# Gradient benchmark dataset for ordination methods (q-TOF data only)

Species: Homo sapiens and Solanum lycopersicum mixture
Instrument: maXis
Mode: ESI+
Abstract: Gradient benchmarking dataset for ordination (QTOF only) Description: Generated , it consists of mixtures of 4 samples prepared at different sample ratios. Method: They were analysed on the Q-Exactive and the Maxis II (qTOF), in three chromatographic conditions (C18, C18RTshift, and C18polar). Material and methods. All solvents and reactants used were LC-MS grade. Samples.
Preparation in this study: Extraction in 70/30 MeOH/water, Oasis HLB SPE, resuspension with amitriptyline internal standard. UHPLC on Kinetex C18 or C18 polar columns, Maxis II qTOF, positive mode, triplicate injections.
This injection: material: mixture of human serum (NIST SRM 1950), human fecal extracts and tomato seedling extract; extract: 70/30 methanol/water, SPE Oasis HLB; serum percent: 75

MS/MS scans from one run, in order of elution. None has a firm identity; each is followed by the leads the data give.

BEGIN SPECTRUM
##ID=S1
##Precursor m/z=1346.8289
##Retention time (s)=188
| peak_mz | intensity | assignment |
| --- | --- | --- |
| 274.0913 | 100 | C11H16NO7+ |
| 204.0870 | 50 | C8H14NO5+ |
| 186.0764 | 35 | C8H12NO4+ |
| 292.1028 | 33 | C11H18NO8+ |
| 189.0867 | 14 | C7H13N2O4+ |
| 437.3115 | 12 |  |
| 293.1057 | 10 |  |
| 275.1023 | 10 | C14H15N2O4+ |
| 197.0448 | 10 | C9H9O5+ |
| 455.3048 | 10 |  |
| 155.0721 | 10 |  |
| 138.0505 | 10 |  |
| 104.0520 | 9 |  |
| 438.3130 | 9 |  |
| 247.1705 | 8 | C16H23O2+ |
| 167.0339 | 8 | C8H7O4+ |
| 173.1354 | 8 |  |
| 294.1049 | 8 |  |
END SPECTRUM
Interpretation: Ion formula probably C68H120N3O23+. Confidence 0.58.

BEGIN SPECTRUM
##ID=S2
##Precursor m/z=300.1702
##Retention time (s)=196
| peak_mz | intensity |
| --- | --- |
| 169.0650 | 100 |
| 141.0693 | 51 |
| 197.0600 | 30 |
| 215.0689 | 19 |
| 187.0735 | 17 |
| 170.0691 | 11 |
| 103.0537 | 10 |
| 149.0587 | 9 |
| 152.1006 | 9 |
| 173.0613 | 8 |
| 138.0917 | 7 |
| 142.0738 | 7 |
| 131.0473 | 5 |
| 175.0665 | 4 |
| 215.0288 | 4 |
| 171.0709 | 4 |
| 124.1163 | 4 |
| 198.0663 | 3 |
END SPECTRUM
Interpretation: Ion formula probably C20H23NNa+. Another ion of the same compound would help confirm this. Much of the strong signal is not assigned to this ion.

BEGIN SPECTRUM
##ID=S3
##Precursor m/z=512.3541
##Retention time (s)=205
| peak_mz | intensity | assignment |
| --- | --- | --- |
| 184.0735 | 100 |  |
| 104.1069 | 16 | C5H14NO+ |
| 494.3232 | 5 |  |
| 124.9985 | 4 | C2H6O4P+ |
| 185.0757 | 4 |  |
END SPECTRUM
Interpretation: Ion formula probably C25H55NO5PS+. Confidence 0.61.

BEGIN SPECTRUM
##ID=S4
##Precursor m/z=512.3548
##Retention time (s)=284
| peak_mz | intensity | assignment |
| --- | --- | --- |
| 184.0734 | 100 |  |
| 104.1057 | 22 | C5H14NO+ |
| 124.9974 | 5 |  |
END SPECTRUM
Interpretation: Ion formula probably C25H55NO5PS+. Confidence 0.61.

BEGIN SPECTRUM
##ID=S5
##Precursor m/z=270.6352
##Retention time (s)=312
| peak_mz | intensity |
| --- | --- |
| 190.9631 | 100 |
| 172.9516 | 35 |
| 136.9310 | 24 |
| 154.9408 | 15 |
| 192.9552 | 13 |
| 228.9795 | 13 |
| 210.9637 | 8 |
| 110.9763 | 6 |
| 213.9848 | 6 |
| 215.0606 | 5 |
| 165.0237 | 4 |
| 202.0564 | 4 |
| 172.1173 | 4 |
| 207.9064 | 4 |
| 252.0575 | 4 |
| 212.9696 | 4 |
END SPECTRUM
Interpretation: Likely inorganic or metal-containing ion. Confidence 0.80.

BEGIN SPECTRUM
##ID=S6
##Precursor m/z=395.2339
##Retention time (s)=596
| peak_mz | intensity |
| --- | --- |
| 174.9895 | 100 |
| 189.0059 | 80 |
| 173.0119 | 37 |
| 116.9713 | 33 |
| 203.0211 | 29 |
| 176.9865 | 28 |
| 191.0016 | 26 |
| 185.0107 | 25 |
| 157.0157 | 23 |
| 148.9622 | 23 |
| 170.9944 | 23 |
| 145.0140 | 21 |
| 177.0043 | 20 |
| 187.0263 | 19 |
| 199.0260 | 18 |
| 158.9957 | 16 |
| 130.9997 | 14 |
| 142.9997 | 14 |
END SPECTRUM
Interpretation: Probably not a sample metabolite as such: calcium adduct ion, CaC15H37N3O6+. Confidence 0.77.

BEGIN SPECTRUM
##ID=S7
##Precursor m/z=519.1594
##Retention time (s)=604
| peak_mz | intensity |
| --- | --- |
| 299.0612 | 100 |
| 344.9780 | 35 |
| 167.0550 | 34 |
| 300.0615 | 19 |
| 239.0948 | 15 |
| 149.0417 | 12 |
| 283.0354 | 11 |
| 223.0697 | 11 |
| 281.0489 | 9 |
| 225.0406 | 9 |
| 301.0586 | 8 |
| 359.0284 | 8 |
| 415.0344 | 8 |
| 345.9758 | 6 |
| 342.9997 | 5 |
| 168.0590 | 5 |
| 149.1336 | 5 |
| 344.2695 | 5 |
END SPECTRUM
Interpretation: Likely siloxane background ion. Confidence 0.95.

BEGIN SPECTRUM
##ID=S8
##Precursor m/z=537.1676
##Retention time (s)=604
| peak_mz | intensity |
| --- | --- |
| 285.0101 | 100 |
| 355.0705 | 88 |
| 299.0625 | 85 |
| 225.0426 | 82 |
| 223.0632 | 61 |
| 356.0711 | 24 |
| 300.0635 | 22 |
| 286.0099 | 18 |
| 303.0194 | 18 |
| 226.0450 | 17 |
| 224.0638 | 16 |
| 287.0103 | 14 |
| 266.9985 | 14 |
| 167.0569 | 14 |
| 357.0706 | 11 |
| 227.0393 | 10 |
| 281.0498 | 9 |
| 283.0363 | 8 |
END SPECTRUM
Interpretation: Likely siloxane background ion. Confidence 0.95.

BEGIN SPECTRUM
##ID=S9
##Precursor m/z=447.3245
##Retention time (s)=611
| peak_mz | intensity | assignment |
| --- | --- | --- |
| 149.0964 | 100 | C10H13O+ |
| 387.2860 | 86 |  |
| 121.1002 | 35 |  |
| 388.2977 | 15 |  |
| 119.0824 | 15 |  |
| 133.0989 | 15 |  |
| 135.1182 | 15 | C10H15+ |
| 163.1485 | 12 | C12H19+ |
| 161.1388 | 12 |  |
| 177.1591 | 12 |  |
| 97.0652 | 11 | C6H9O+ |
| 150.0930 | 11 |  |
| 189.1645 | 10 | C14H21+ |
| 111.0662 | 10 |  |
| 81.0719 | 10 |  |
| 93.0659 | 9 |  |
| 95.0857 | 9 | C7H11+ |
| 107.0840 | 9 |  |
END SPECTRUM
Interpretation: Ion formula probably C29H44NaO2+. Another ion of the same compound would help confirm this. Confidence 0.88.

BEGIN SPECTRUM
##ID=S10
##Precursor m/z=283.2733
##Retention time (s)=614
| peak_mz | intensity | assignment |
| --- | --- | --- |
| 107.0847 | 100 | C8H11+ (loss of C9H24N2O) |
| 135.1165 | 85 | C10H15+ (loss of C7H20N2O) |
| 121.1001 | 79 | C9H13+ (loss of C8H22N2O) |
| 93.0690 | 77 | C7H9+ (loss of C10H26N2O) |
| 95.0850 | 65 | C7H11+ (loss of C10H24N2O) |
| 149.1318 | 49 | C11H17+ (loss of C6H18N2O) |
| 97.0642 | 38 | C6H9O+ (loss of C11H26N2) |
| 97.0991 | 38 |  |
| 109.1015 | 38 | C8H13+ (loss of C9H22N2O) |
| 125.0956 | 28 | C8H13O+ (loss of C9H22N2) |
| 139.1119 | 26 | C9H15O+ (loss of C8H20N2) |
| 111.0799 | 26 | C7H11O+ (loss of C10H24N2) |
| 177.1625 | 23 |  |
| 91.0523 | 22 | C7H7+ (loss of C10H28N2O) |
| 163.1486 | 21 |  |
| 79.0526 | 19 | C6H7+ |
| 123.1169 | 16 | C9H15+ (loss of C8H20N2O) |
| 111.1159 | 15 | C8H15+ (loss of C9H20N2O) |
END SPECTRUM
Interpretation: Ion formula probably C17H35N2O+. This spectrum alone may not be enough to confirm it. Confidence 0.52.

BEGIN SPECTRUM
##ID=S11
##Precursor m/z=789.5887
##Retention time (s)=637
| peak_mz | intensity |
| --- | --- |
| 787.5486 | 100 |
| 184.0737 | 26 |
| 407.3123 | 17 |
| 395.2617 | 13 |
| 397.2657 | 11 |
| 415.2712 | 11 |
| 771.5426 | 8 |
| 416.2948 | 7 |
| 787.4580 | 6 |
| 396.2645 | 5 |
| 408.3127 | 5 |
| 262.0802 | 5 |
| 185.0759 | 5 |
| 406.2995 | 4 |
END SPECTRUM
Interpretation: Ion formula probably C46H82N2O6P+.

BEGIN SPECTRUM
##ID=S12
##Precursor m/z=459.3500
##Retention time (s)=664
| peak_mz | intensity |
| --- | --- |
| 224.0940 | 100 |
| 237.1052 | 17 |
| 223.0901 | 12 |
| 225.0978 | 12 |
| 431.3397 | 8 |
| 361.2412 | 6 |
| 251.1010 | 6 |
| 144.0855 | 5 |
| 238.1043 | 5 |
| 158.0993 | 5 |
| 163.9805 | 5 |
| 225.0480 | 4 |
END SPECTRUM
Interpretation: Ion formula probably C29H47O4+. This scan alone may not settle the call. Much of the strong signal is not assigned to this ion.
